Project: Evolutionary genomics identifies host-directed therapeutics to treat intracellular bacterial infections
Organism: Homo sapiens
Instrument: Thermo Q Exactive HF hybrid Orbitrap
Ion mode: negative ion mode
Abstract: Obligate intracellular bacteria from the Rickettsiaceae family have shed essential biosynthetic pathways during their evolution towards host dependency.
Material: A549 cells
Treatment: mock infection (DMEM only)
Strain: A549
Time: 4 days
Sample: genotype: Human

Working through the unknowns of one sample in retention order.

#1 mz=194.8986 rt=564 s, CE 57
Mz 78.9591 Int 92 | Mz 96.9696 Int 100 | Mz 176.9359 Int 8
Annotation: Likely inorganic or metal-containing ion. The spectrum may be mixed.

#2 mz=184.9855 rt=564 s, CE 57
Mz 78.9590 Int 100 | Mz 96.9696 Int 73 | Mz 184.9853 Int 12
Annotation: [M-H]- of C3H7O7P; best candidate, uncertain: 3-phosphoglyceric acid, O=C(O)C(O)COP(=O)(O)O.
Annotated peaks: 184.9853: precursor; 96.9696: H2O4P- (loss of C3H4O3); 78.9590: O3P- (loss of C3H6O4)
Possible structures for C3H7O7P [M-H]- (probability): 3-phosphoglyceric acid, O=C(O)C(O)COP(=O)(O)O, p=59%; 2-phosphoglyceric acid, O=C(O)C(CO)OP(=O)(O)O, p=22%; phosphono 2,3-dihydroxypropanoate, O=C(OP(=O)(O)O)C(O)CO, p=3%; not listed, p=16%

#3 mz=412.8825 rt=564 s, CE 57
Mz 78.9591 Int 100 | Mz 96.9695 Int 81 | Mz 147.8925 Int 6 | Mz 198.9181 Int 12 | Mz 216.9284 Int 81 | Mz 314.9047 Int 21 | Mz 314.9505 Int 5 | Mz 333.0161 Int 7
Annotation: Likely inorganic or metal-containing ion.

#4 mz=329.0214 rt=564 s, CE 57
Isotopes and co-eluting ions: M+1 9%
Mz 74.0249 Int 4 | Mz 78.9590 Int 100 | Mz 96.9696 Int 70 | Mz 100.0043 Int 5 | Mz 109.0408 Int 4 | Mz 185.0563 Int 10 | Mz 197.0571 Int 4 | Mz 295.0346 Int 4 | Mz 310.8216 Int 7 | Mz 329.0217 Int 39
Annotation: Likely formula C8H15N2O8PS ([M-H]-, ion C8H14N2O8PS-). Class: Carboxylic acids and derivatives.
Annotated peaks: 329.0217: precursor; 185.0563: C7H9N2O4- (loss of CH5O4PS); 109.0408: C5H5N2O-; 100.0043: C3H2NO3-; 96.9696: H2O4P-; 78.9590: O3P-; 74.0249: C2H4NO2-
Possible structures for C8H15N2O8PS [M-H]- (probability): O=C(O)CNC(=O)C(CS)NC(=O)CCOP(=O)(O)O (in silico), p=16%; not listed, p=84%

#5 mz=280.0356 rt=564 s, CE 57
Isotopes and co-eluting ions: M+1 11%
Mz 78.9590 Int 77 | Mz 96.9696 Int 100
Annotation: Candidate ion formulas, none certain: C5H16NO8P2- 0.80. Under C5H16NO8P2-: fragments: 96.9696 H2O4P-, 78.9590 O3P-.

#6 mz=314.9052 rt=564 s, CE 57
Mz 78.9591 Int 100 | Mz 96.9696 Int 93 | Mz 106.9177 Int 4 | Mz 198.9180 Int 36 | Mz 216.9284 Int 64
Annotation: Likely inorganic or metal-containing ion.

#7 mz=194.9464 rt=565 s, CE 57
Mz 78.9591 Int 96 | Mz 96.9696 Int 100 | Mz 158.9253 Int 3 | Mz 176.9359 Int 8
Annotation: Likely inorganic or metal-containing ion.

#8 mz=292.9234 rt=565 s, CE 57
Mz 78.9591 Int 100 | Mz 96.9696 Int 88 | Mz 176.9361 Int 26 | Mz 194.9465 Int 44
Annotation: Likely inorganic or metal-containing ion.

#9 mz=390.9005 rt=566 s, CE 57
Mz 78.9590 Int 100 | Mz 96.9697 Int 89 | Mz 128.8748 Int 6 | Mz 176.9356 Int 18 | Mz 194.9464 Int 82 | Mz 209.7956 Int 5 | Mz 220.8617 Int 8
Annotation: Likely inorganic or metal-containing ion.

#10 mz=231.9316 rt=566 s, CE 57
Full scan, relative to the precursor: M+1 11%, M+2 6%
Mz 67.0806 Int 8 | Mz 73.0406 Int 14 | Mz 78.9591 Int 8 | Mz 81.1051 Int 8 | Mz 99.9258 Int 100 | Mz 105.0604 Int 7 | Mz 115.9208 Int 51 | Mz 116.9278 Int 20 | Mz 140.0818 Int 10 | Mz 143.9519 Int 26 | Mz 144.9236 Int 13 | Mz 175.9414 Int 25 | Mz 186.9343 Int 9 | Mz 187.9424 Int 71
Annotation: Likely inorganic or metal-containing ion.

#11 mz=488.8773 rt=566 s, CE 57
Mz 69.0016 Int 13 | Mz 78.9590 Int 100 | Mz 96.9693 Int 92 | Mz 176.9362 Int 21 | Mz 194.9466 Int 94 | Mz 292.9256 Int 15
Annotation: Likely inorganic or metal-containing ion.

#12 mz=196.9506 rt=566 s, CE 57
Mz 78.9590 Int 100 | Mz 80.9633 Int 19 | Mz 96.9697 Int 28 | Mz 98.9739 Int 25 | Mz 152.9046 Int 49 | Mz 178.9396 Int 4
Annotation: Likely inorganic or metal-containing ion.

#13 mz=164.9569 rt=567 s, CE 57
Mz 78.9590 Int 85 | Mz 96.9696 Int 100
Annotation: Likely inorganic or metal-containing ion. A better scan would help confirm this.

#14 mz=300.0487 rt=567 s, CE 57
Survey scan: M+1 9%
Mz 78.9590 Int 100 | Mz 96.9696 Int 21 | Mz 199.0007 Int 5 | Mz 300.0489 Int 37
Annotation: [M-H]- of C8H16NO9P; best candidate, uncertain: N-Acetyl-D-Glucosamine 6-Phosphate, CC(=O)NC1C(O)OC(COP(=O)(O)O)C(O)C1O. Class: Organooxygen compounds.
Annotated peaks: 300.0489: precursor; 199.0007: C4H8O7P- (loss of C4H7NO2); 96.9696: H2O4P-; 78.9590: O3P-
Possible structures for C8H16NO9P [M-H]- (probability): N-Acetyl-D-Glucosamine 6-Phosphate, CC(=O)NC1C(O)OC(COP(=O)(O)O)C(O)C1O, p=61%; CC(=O)NC(C=O)C(O)C(O)C(O)COP(=O)(O)O, p=7%; not listed, p=32%

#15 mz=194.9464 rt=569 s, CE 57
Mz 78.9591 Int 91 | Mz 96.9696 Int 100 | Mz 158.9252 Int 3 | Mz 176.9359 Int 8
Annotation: Likely inorganic or metal-containing ion.

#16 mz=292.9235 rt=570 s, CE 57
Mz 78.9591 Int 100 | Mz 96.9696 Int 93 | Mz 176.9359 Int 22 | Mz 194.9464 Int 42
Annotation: Likely inorganic or metal-containing ion.

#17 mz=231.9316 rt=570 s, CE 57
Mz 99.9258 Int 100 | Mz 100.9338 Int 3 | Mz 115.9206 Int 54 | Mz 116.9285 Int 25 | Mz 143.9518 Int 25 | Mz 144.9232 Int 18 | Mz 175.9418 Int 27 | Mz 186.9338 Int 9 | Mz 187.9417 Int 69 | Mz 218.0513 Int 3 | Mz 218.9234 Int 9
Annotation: Likely inorganic or metal-containing ion.

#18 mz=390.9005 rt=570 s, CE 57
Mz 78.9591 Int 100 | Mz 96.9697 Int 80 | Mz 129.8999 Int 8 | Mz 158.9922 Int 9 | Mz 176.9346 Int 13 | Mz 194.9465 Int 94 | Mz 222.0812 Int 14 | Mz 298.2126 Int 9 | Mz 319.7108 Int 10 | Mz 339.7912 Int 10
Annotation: Likely inorganic or metal-containing ion.

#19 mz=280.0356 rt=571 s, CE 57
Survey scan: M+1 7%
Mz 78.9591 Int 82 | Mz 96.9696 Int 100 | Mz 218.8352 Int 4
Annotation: Candidate ion formulas, none certain: C5H16NO8P2- 0.84. Under C5H16NO8P2-: fragment formulas: 96.9696 H2O4P-, 78.9591 O3P-.
